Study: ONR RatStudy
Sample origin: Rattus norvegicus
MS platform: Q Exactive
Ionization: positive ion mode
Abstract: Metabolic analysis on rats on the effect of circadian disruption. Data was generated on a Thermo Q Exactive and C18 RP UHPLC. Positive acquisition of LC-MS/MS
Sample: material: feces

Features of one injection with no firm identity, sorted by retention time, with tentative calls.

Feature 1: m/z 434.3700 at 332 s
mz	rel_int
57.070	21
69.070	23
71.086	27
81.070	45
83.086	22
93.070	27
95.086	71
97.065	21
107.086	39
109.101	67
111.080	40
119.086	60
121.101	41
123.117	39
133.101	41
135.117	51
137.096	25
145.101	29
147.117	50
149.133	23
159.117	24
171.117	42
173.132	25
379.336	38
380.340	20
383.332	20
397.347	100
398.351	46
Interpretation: Ion formula probably C28H49O3+. What was isolated is the M+1 isotope of that ion.

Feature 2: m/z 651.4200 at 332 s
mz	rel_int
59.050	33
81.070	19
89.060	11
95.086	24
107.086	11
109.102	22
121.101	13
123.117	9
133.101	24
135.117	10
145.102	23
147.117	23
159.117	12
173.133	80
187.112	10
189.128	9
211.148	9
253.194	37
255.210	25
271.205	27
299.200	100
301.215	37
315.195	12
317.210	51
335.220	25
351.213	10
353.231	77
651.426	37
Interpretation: Fragments with one fitting formula: 173.133 C13H17+, 159.117 C12H15+, 147.117 C11H15+, 145.102 C11H13+, 135.117 C10H15+, 133.101 C10H13+, 123.117 C9H15+, 121.101 C9H13+, 109.102 C8H13+, 107.086 C8H11+, 95.086 C7H11+, 89.060 C4H9O2+, 81.070 C6H9+, 59.050 C3H7O+.

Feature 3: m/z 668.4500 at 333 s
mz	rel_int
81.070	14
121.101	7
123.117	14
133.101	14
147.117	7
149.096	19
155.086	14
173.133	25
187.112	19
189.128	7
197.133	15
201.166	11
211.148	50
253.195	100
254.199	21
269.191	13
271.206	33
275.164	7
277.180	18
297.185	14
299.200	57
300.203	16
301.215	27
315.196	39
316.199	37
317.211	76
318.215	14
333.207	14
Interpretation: Likely formula C40H58O7 ([M+NH4]+, ion C40H62NO7+). This scan alone may not settle the call.
Annotated peaks: 333.207 C20H29O4+; 317.211 C20H29O3+; 315.196 C20H27O3+; 301.215 C20H29O2+; 299.200 C20H27O2+; 297.185 C20H25O2+; 277.180 C17H25O3+; 275.164 C17H23O3+; 271.206 C19H27O+; 269.191 C19H25O+; 253.195 C19H25+; 211.148 C16H19+; 197.133 C15H17+; 189.128 C13H17O+; 187.112 C13H15O+; 173.133 C13H17+; 155.086 C12H11+; 149.096 C10H13O+; 147.117 C11H15+; 133.101 C10H13+; 123.117 C9H15+; 121.101 C9H13+; 81.070 C6H9+

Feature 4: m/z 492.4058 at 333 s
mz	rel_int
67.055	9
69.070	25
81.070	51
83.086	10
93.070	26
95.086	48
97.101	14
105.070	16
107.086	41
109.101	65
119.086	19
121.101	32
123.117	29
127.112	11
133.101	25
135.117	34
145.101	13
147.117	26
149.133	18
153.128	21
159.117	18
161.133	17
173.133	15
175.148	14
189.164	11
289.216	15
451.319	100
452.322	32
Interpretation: Likely formula C30H50O4 ([M+NH4]+, ion C30H54NO4+). Class: Prenol lipids.
Annotated peaks: 289.216 C19H29O2+; 189.164 C14H21+; 175.148 C13H19+; 173.133 C13H17+; 161.133 C12H17+; 159.117 C12H15+; 153.128 C10H17O+; 149.133 C11H17+; 147.117 C11H15+; 145.101 C11H13+; 135.117 C10H15+; 133.101 C10H13+; 127.112 C8H15O+; 123.117 C9H15+; 121.101 C9H13+; 119.086 C9H11+; 109.101 C8H13+; 107.086 C8H11+; 105.070 C8H9+; 97.101 C7H13+; 95.086 C7H11+; 93.070 C7H9+; 83.086 C6H11+; 81.070 C6H9+; 69.070 C5H9+; 67.055 C5H7+

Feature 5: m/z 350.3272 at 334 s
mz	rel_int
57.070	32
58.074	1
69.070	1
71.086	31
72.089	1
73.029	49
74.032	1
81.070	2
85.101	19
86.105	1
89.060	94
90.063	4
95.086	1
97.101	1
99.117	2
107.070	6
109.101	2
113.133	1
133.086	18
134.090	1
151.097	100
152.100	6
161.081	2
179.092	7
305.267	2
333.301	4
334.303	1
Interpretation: Tentatively 2-[2-(2-tridecoxyethoxy)ethoxy]ethanol, CCCCCCCCCCCCCOCCOCCOCCO or a related isomer (C19H40O4, [M+NH4]+). Class: Organooxygen compounds.
Ranked candidates for C19H40O4 [M+NH4]+: 2-[2-(2-tridecoxyethoxy)ethoxy]ethanol, CCCCCCCCCCCCCOCCOCCOCCO: 0.64; 2-[2-[2-(11-methyldodecoxy)ethoxy]ethoxy]ethanol, CC(C)CCCCCCCCCCOCCOCCOCCO: 0.03; other: 0.33
Annotated peaks: 151.097 C6H15O4+; 107.070 C4H11O3+; 85.101 C6H13+; 73.029 C3H5O2+; 71.086 C5H11+; 57.070 C4H9+

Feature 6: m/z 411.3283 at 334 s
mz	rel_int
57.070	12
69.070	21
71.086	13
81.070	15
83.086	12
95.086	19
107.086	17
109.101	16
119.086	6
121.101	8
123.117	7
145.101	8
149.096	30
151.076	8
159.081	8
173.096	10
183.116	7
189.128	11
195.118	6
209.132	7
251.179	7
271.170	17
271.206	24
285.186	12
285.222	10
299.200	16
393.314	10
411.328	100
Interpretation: Fragments with one fitting formula: 145.101 C11H13+, 123.117 C9H15+, 121.101 C9H13+, 119.086 C9H11+, 109.101 C8H13+, 107.086 C8H11+, 95.086 C7H11+, 83.086 C6H11+, 81.070 C6H9+, 71.086 C5H11+, 69.070 C5H9+, 57.070 C4H9+.

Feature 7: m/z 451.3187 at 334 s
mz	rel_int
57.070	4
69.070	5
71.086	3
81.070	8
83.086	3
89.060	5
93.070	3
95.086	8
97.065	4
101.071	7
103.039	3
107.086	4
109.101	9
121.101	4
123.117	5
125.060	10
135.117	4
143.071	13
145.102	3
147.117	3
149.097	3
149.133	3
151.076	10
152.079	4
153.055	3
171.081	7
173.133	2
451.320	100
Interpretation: Ion formula C30H43O3+; adduct and structure open. This scan alone may not settle the call.
Annotated peaks: 451.320 C30H43O3+ (precursor); 173.133 C13H17+; 171.081 C12H11O+; 153.055 C8H9O3+; 151.076 C9H11O2+; 149.133 C11H17+; 149.097 C10H13O+; 147.117 C11H15+; 145.102 C11H13+; 143.071 C7H11O3+; 135.117 C10H15+; 125.060 C7H9O2+; 123.117 C9H15+; 121.101 C9H13+; 109.101 C8H13+; 107.086 C8H11+; 103.039 C4H7O3+; 97.065 C6H9O+; 95.086 C7H11+; 93.070 C7H9+; 83.086 C6H11+; 81.070 C6H9+; 71.086 C5H11+; 69.070 C5H9+; 57.070 C4H9+

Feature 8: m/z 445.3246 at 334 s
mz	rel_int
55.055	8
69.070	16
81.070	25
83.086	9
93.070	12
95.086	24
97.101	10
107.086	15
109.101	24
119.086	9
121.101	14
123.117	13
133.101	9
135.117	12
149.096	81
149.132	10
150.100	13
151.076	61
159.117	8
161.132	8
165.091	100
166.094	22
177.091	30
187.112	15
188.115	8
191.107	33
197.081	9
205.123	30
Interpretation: Fragments with one fitting formula: 161.132 C12H17+, 159.117 C12H15+, 149.132 C11H17+, 149.096 C10H13O+, 135.117 C10H15+, 133.101 C10H13+, 123.117 C9H15+, 121.101 C9H13+, 119.086 C9H11+, 109.101 C8H13+, 107.086 C8H11+, 97.101 C7H13+, 95.086 C7H11+, 93.070 C7H9+, 83.086 C6H11+, 81.070 C6H9+, 69.070 C5H9+, 55.055 C4H7+. Ranked ion formulas (unconfirmed): C23H45N2O6+ 0.09.

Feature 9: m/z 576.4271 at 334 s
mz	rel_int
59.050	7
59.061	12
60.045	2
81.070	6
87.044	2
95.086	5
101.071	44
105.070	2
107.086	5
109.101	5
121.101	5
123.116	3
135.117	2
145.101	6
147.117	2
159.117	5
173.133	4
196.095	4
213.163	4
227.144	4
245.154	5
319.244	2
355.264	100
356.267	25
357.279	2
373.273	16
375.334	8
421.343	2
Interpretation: Fragments with one fitting formula: 145.101 C11H13+, 107.086 C8H11+, 101.071 C4H9N2O+, 95.086 C7H11+, 81.070 C6H9+, 59.061 C2H7N2+, 59.050 C3H7O+.

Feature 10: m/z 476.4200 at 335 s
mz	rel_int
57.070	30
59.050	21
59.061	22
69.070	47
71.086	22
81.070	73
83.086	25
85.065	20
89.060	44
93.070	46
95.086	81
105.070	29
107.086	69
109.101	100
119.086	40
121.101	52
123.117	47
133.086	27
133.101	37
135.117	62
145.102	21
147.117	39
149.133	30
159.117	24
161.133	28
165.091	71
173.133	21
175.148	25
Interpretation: Fragments with one fitting formula: 173.133 C13H17+, 161.133 C12H17+, 159.117 C12H15+, 149.133 C11H17+, 147.117 C11H15+, 145.102 C11H13+, 135.117 C10H15+, 133.101 C10H13+, 123.117 C9H15+, 121.101 C9H13+, 119.086 C9H11+, 109.101 C8H13+, 107.086 C8H11+, 105.070 C8H9+, 95.086 C7H11+, 93.070 C7H9+, 89.060 C4H9O2+, 85.065 C5H9O+, 83.086 C6H11+, 81.070 C6H9+, 71.086 C5H11+, 69.070 C5H9+, 59.061 C2H7N2+, 59.050 C3H7O+, 57.070 C4H9+. Often a marker: 89.060 (polyethylene glycol unit); isomers are possible.

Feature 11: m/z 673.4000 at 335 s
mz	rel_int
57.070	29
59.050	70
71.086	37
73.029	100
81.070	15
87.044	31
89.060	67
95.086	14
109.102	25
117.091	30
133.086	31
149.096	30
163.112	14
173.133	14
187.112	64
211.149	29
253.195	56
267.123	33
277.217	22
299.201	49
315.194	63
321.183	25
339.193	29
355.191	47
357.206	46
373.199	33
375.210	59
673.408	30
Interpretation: Fragments with one fitting formula: 173.133 C13H17+, 149.096 C10H13O+, 133.086 C6H13O3+, 109.102 C8H13+, 95.086 C7H11+, 89.060 C4H9O2+, 87.044 C4H7O2+, 81.070 C6H9+, 73.029 C3H5O2+, 71.086 C5H11+, 59.050 C3H7O+, 57.070 C4H9+. Often a marker: 133.086 (polyethylene glycol unit), 89.060 (polyethylene glycol unit); isomers are possible.

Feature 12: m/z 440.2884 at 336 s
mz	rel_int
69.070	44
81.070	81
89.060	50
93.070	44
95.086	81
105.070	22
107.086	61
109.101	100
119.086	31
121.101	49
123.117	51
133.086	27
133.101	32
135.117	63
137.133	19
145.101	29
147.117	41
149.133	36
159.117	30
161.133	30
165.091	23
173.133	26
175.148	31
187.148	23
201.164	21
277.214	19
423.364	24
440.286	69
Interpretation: Fragments with one fitting formula: 173.133 C13H17+, 161.133 C12H17+, 159.117 C12H15+, 149.133 C11H17+, 147.117 C11H15+, 145.101 C11H13+, 137.133 C10H17+, 135.117 C10H15+, 133.101 C10H13+, 123.117 C9H15+, 121.101 C9H13+, 119.086 C9H11+, 109.101 C8H13+, 107.086 C8H11+, 105.070 C8H9+, 95.086 C7H11+, 93.070 C7H9+, 89.060 C4H9O2+, 81.070 C6H9+, 69.070 C5H9+. Often a marker: 89.060 (polyethylene glycol unit); isomers are possible.

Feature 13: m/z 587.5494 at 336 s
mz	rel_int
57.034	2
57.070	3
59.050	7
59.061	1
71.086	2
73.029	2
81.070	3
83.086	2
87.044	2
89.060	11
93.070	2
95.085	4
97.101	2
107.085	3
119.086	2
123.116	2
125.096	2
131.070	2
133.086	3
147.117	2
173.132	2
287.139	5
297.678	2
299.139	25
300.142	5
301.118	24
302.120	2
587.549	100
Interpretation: Ion formula probably C36H72N2NaO2+. This ion alone may not settle the call.

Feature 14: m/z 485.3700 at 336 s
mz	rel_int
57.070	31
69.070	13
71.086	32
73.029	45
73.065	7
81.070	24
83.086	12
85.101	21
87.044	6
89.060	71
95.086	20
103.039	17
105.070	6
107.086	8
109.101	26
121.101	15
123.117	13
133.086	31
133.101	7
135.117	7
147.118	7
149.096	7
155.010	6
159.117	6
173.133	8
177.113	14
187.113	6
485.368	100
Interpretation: Ion formula probably C25H49N4O5+. This spectrum alone may not be enough to confirm it.
Ranked candidates for C25H48N4O5 [M+H]+: COC(=O)CCCCCNC(=O)CCCCCNC(=O)CCCCCNC(=O)CCCCCN (in silico): 0.11; other: 0.89
Annotated peaks: 485.368 C25H49N4O5+ (precursor); 187.113 C13H15O+; 173.133 C13H17+; 159.117 C12H15+; 149.096 C10H13O+; 147.118 C11H15+; 135.117 C10H15+; 133.101 C10H13+; 123.117 C9H15+; 121.101 C9H13+; 109.101 C8H13+; 107.086 C8H11+; 105.070 C8H9+; 103.039 C4H7O3+; 95.086 C7H11+; 87.044 C4H7O2+; 85.101 C6H13+; 83.086 C6H11+; 81.070 C6H9+; 73.065 C4H9O+; 73.029 C3H5O2+; 71.086 C5H11+; 69.070 C5H9+; 57.070 C4H9+

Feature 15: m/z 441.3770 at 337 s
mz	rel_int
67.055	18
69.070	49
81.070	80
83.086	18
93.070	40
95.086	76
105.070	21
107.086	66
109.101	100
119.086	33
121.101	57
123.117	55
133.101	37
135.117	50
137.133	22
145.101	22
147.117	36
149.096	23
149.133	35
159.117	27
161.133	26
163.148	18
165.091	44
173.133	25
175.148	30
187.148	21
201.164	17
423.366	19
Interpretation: Neutral losses: H2O to 423.366. Fragments with one fitting formula: 173.133 C13H17+, 163.148 C12H19+, 161.133 C12H17+, 159.117 C12H15+, 149.133 C11H17+, 147.117 C11H15+, 145.101 C11H13+, 137.133 C10H17+, 135.117 C10H15+, 133.101 C10H13+, 123.117 C9H15+, 121.101 C9H13+, 119.086 C9H11+, 109.101 C8H13+, 107.086 C8H11+, 105.070 C8H9+, 95.086 C7H11+, 93.070 C7H9+, 83.086 C6H11+, 81.070 C6H9+, 69.070 C5H9+, 67.055 C5H7+. Ranked ion formulas (unconfirmed): C27H53O2S+ 0.45.
